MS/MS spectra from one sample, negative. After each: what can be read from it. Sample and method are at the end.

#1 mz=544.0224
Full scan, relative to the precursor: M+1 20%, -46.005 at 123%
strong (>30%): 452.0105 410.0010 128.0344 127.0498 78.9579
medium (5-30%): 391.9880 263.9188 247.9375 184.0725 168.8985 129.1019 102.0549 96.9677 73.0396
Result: Tentative formulas, best first: C11H20N3O18P2- (89% of fragment height). If C11H20N3O18P2-: fragments: 452.0105 C9H16N3O14P2-, 391.9880 C7H12N3O12P2-, 263.9188 C4N3O7P2-, 129.1019 C6H13N2O-, 128.0344 C5H6NO3-, 127.0498 C5H7N2O2-, 102.0549 C4H8NO2-, 78.9579 O3P-, 73.0396 C2H5N2O-. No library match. Retention 5.3 min. CE 40.

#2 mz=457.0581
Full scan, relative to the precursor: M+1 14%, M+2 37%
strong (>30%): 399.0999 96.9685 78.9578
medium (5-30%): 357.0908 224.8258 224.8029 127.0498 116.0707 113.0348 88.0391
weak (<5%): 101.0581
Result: No formula scored well. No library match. Retention 5.3 min. CE 40.

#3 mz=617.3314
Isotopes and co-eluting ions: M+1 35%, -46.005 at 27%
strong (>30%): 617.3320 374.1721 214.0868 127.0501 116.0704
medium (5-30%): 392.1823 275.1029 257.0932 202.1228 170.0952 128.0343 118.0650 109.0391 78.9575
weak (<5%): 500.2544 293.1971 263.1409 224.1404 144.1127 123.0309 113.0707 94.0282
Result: No formula scored well. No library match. Retention 5.3 min. CE 40.

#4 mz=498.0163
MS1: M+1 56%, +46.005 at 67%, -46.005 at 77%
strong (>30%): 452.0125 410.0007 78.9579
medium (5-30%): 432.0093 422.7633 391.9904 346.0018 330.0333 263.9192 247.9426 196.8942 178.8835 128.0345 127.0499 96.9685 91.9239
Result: No formula scored well. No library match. Retention 5.3 min. CE 40.

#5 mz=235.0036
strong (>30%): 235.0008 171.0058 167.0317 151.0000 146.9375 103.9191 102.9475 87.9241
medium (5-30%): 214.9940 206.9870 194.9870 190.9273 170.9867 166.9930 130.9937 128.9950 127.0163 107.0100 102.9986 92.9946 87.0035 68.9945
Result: Ion formula C6H4F5O4-; adduct and structure open. Much of the strong signal is not assigned to this ion. The spectrum may be mixed. Retention 5.3 min. CE 40.

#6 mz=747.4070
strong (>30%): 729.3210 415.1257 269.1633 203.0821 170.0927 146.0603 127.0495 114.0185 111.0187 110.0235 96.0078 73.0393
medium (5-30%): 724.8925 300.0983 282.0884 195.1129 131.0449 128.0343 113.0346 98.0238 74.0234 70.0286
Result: No formula scored well. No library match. The spectrum may be mixed. Retention 5.3 min. CE 40.

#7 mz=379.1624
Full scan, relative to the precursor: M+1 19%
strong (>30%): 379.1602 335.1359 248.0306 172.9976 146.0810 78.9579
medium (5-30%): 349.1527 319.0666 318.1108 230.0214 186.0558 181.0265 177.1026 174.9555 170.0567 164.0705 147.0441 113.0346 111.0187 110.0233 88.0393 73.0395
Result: No formula scored well. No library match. Retention 5.3 min. CE 40.

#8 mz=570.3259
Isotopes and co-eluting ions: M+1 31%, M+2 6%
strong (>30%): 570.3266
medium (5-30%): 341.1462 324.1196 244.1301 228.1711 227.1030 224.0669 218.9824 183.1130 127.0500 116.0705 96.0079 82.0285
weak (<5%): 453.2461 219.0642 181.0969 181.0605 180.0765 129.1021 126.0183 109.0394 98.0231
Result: No formula scored well. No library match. Retention 5.3 min. CE 40.

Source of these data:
Source: Edwardsiella tarda
Acquired on: Agilent 6470A
Sample: strain: ATCC 15947; time: 5 h; material: Bacterial cells; medium: M9 minimal medium; treatment: exogenous L-arginine; chromatography: Normal phase; Agilent ZORBAX Eclipse Plus C18 (100 x 2.1 mm, 3.5 µm)
Dataset: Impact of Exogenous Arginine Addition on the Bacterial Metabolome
